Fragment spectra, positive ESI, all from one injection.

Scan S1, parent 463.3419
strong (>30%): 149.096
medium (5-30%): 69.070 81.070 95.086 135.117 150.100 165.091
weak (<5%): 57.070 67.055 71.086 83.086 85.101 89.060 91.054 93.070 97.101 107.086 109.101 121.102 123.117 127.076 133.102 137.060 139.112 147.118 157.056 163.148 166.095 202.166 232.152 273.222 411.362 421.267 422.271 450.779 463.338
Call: Best ion formula, uncertain: C28H47O5+. Estimated probability 0.77. It comes off at 5.7 min.
Annotated peaks: 463.338 C28H47O5+ precursor; 165.091 C10H13O2+; 149.096 C10H13O+; 135.117 C10H15+; 133.102 C10H13+; 123.117 C9H15+; 109.101 C8H13+; 95.086 C7H11+; 93.070 C7H9+; 85.101 C6H13+; 81.070 C6H9+; 71.086 C5H11+; 69.070 C5H9+; 67.055 C5H7+; 57.070 C4H9+

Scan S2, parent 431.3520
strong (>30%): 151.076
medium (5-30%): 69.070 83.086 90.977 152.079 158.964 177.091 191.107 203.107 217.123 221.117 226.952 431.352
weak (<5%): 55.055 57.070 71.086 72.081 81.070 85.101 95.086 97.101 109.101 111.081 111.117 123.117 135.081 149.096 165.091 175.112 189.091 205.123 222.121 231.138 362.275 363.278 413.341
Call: C28H47O3+; most likely C28H46O3 as [M+H]+. No structure assigned. Likely class: Prenol lipids. Estimated probability 0.75. It comes off at 6.2 min.
Annotated peaks: 431.352 C28H47O3+ precursor; 231.138 C15H19O2+; 221.117 C13H17O3+; 217.123 C14H17O2+; 205.123 C13H17O2+; 203.107 C13H15O2+; 191.107 C12H15O2+; 177.091 C11H13O2+; 151.076 C9H11O2+; 97.101 C7H13+; 95.086 C7H11+; 83.086 C6H11+; 81.070 C6H9+; 69.070 C5H9+

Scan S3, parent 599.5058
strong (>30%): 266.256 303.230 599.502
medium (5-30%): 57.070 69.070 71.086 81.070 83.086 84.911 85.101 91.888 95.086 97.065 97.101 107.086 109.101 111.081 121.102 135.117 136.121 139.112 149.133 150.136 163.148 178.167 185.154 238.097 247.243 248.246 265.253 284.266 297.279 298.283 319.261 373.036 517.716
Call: Composition C39H67O4+; not identified further. Estimated probability 0.90. It comes off at 7.7 min.
Annotated peaks: 599.502 C39H67O4+ precursor; 297.279 C19H37O2+; 265.253 C18H33O+; 247.243 C18H31+; 185.154 C11H21O2+; 163.148 C12H19+; 149.133 C11H17+; 139.112 C9H15O+; 135.117 C10H15+; 121.102 C9H13+; 111.081 C7H11O+; 109.101 C8H13+; 107.086 C8H11+; 97.101 C7H13+; 97.065 C6H9O+; 95.086 C7H11+; 85.101 C6H13+; 83.086 C6H11+; 81.070 C6H9+; 71.086 C5H11+; 69.070 C5H9+; 57.070 C4H9+

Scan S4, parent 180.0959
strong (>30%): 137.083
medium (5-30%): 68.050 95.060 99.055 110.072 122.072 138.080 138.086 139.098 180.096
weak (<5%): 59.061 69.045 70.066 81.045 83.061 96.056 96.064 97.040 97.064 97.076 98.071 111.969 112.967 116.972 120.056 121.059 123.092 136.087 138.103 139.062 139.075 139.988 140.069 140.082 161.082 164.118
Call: C8H11N4O+; most likely C8H10N4O as [M+H]+. No structure assigned. What was isolated is the M+1 isotope of that ion. Estimated probability 0.75. It comes off at 6.8 min.

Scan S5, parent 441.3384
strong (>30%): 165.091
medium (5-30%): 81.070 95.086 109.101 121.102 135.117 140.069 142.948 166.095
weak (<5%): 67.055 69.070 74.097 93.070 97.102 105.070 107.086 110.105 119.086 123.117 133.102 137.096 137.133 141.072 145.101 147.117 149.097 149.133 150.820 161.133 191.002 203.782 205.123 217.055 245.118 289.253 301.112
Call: Best ion formula, uncertain: C29H45O3+. Estimated probability 0.76. It comes off at 5.9 min.
Annotated peaks: 205.123 C13H17O2+; 165.091 C10H13O2+; 149.097 C10H13O+; 135.117 C10H15+; 121.102 C9H13+; 119.086 C9H11+; 109.101 C8H13+; 107.086 C8H11+; 95.086 C7H11+; 81.070 C6H9+; 69.070 C5H9+
Chance of each structure for C29H44O3 [M+H]+: 13'-hydroxy-alpha-tocotrienol, CC(=CCCC(C)=CCCC(C)=CCCC1(C)CCc2c(C)c(O)c(C)c(C)c2O1)CO: 0.12; CC(C)=CCC(=O)C(C)CCCC(C)=CCCC1(C)CCc2c(C)c(O)c(C)c(C)c2O1 (in silico): 0.05; CC(=CCCC(C)=CCCC(C)CCc1c(C)c(O)c(C)c(C)c1O)CCC=C1COC1: 0.04; not listed: 0.79

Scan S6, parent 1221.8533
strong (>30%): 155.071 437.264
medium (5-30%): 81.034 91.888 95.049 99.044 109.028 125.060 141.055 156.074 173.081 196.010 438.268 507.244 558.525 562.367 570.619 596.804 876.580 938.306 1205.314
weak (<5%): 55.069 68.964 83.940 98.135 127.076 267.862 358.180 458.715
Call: Fragments with one fitting formula: 173.081 C8H13O4+, 155.071 C8H11O3+, 141.055 C7H9O3+, 125.060 C7H9O2+, 109.028 C6H5O2+, 99.044 C5H7O2+, 95.049 C6H7O+, 81.034 C5H5O+. It comes off at 5.0 min.

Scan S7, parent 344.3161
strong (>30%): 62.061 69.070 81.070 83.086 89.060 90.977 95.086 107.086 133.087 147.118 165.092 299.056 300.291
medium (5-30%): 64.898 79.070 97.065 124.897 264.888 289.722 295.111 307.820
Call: Best ion formula, uncertain: C20H42NO3+. Estimated probability 0.89. It comes off at 6.1 min.
Annotated peaks: 300.291 C18H38NO2+; 147.118 C11H15+; 107.086 C8H11+; 97.065 C6H9O+; 95.086 C7H11+; 83.086 C6H11+; 81.070 C6H9+; 69.070 C5H9+; 62.061 C2H8NO+

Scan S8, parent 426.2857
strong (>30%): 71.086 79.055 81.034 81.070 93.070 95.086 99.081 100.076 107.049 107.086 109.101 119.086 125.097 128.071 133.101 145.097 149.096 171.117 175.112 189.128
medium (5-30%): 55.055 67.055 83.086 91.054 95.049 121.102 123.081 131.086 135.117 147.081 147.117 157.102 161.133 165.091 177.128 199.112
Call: Best ion formula, uncertain: C23H40NO6+. Estimated probability 0.63. It comes off at 5.2 min.
Annotated peaks: 199.112 C14H15O+; 189.128 C13H17O+; 177.128 C12H17O+; 175.112 C12H15O+; 171.117 C13H15+; 165.091 C10H13O2+; 161.133 C12H17+; 157.102 C12H13+; 149.096 C10H13O+; 147.117 C11H15+; 147.081 C10H11O+; 135.117 C10H15+; 133.101 C10H13+; 131.086 C10H11+; 125.097 C8H13O+; 123.081 C8H11O+; 121.102 C9H13+; 119.086 C9H11+; 109.101 C8H13+; 107.086 C8H11+; 107.049 C7H7O+; 99.081 C6H11O+; 95.086 C7H11+; 95.049 C6H7O+; 93.070 C7H9+; 91.054 C7H7+; 83.086 C6H11+; 81.070 C6H9+; 81.034 C5H5O+; 79.055 C6H7+; 71.086 C5H11+; 67.055 C5H7+; 55.055 C4H7+

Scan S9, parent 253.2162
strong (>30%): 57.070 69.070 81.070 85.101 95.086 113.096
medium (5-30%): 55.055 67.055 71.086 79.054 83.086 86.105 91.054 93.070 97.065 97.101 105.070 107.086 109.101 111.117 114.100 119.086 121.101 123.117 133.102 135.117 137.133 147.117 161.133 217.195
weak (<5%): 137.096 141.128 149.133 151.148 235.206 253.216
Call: Tentatively 10-keto palmitic acid, CCCCCCC(=O)CCCCCCCCC(=O)O (C16H30O3, [M+H-H2O]+). Estimated probability 0.58. It comes off at 5.5 min.
Annotated peaks: 253.216 C16H29O2+ precursor; 235.206 C16H27O+; 217.195 C16H25+; 151.148 C11H19+; 141.128 C9H17O+; 137.133 C10H17+; 135.117 C10H15+; 133.102 C10H13+; 123.117 C9H15+; 121.101 C9H13+; 119.086 C9H11+; 113.096 C7H13O+; 111.117 C8H15+; 109.101 C8H13+; 107.086 C8H11+; 105.070 C8H9+; 97.101 C7H13+; 97.065 C6H9O+; 95.086 C7H11+; 93.070 C7H9+; 91.054 C7H7+; 85.101 C6H13+; 83.086 C6H11+; 81.070 C6H9+; 79.054 C6H7+; 71.086 C5H11+; 69.070 C5H9+; 67.055 C5H7+; 57.070 C4H9+; 55.055 C4H7+
Chance of each structure for C16H30O3 [M+H-H2O]+: 10-keto palmitic acid, CCCCCCC(=O)CCCCCCCCC(=O)O: 0.58; not listed: 0.42

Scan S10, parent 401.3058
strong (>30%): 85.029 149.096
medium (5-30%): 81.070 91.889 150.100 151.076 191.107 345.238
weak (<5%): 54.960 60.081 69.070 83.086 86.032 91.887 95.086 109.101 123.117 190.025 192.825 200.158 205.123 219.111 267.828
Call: Best ion formula, uncertain: C26H41O3+. Estimated probability 0.83. It comes off at 5.9 min.
Annotated peaks: 191.107 C12H15O2+; 151.076 C9H11O2+; 149.096 C10H13O+; 85.029 C4H5O2+; 81.070 C6H9+

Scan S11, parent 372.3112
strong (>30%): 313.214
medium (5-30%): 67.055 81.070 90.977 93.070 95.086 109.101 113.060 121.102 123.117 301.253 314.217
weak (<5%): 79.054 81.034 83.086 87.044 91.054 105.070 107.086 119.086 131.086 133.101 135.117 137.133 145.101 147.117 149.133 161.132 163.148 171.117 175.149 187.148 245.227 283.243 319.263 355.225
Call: C21H42NO4+; most likely C21H38O4 as [M+NH4]+. No structure assigned. Some main peaks are unassigned, so the spectrum may be mixed. It comes off at 5.1 min.

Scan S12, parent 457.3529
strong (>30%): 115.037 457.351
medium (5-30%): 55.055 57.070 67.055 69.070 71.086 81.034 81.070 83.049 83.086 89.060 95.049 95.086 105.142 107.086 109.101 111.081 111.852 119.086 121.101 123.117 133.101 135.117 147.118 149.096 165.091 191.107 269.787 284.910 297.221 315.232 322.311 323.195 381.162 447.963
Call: Fragments with one fitting formula: 149.096 C10H13O+, 147.118 C11H15+, 135.117 C10H15+, 133.101 C10H13+, 123.117 C9H15+, 121.101 C9H13+, 119.086 C9H11+, 111.081 C7H11O+, 109.101 C8H13+, 107.086 C8H11+, 95.086 C7H11+, 95.049 C6H7O+, 89.060 C4H9O2+, 83.086 C6H11+, 83.049 C5H7O+, 81.070 C6H9+, 81.034 C5H5O+, 71.086 C5H11+, 69.070 C5H9+, 67.055 C5H7+, 57.070 C4H9+, 55.055 C4H7+. It comes off at 6.4 min.

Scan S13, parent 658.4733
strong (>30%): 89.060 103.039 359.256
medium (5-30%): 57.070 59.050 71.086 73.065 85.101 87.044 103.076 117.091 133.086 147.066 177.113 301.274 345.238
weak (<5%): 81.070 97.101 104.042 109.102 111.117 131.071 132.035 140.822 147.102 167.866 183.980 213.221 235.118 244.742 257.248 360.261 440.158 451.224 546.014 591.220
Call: [M+NH4]+ of C32H64O12; a weak lead is CCCCCCCCCCCCOCCOCCOCCOCCOCCOCCOCCOCCOCCOCC(=O)O or something close to it. Likely class: Carboxylic acids and derivatives. Estimated probability 0.68. It comes off at 6.0 min.
Annotated peaks: 301.274 C18H37O3+; 257.248 C16H33O2+; 177.113 C8H17O4+; 147.066 C6H11O4+; 133.086 C6H13O3+; 131.071 C6H11O3+; 117.091 C6H13O2+; 111.117 C8H15+; 103.076 C5H11O2+; 103.039 C4H7O3+; 97.101 C7H13+; 89.060 C4H9O2+; 87.044 C4H7O2+; 85.101 C6H13+; 81.070 C6H9+; 73.065 C4H9O+; 71.086 C5H11+; 59.050 C3H7O+; 57.070 C4H9+
Chance of each structure for C32H64O12 [M+NH4]+: CCCCCCCCCCCCOCCOCCOCCOCCOCCOCCOCCOCCOCCOCC(=O)O: 0.68; not listed: 0.32

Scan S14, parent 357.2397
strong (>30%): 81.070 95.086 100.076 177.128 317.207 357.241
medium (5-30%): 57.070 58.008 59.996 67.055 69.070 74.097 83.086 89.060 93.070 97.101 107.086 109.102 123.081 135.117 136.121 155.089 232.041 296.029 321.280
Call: Best ion formula, uncertain: C21H34NaO3+. Another ion of the same compound would help confirm this. Estimated probability 0.61. It comes off at 6.3 min.
Annotated peaks: 357.241 C21H34NaO3+ precursor; 177.128 C12H17O+; 135.117 C10H15+; 123.081 C8H11O+; 109.102 C8H13+; 107.086 C8H11+; 97.101 C7H13+; 95.086 C7H11+; 93.070 C7H9+; 83.086 C6H11+; 81.070 C6H9+; 69.070 C5H9+; 67.055 C5H7+; 57.070 C4H9+

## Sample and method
Organism: Homo sapiens
Instrument: Q Exactive
Study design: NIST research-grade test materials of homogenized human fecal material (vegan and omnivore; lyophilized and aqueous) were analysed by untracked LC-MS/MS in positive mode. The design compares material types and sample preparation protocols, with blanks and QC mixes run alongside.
Extract: methanol-water (1:1)
Method: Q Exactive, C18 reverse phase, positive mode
Material: feces
Material form: lyophilized
Treatment: omnivore diet
Data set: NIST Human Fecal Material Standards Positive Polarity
